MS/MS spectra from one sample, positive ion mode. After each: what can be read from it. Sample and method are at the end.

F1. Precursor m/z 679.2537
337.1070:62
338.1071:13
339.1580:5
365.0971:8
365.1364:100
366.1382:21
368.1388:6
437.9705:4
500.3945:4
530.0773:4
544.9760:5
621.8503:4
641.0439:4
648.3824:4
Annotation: Tentative formulas, best first: C40H39O10+ (72% of fragment height); C33H43O15+ (76% of fragment height). RT 3.8 min.

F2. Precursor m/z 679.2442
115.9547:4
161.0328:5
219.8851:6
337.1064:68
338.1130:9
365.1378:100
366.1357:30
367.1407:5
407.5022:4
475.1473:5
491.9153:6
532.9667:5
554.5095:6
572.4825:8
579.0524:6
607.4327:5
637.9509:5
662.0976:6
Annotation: Tentative formulas, best first: C29H43O18+ (53% of fragment height). RT 3.9 min.

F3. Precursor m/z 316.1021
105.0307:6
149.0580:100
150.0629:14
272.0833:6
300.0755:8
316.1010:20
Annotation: Not annotated. RT 4.0 min.

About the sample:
Sample origin: Homo sapiens
Acquired on: maXis
Study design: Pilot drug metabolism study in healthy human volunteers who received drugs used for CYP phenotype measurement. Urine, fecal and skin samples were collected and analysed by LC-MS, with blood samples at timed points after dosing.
Run type: standard
Data set: DrugMetabolism
Tags: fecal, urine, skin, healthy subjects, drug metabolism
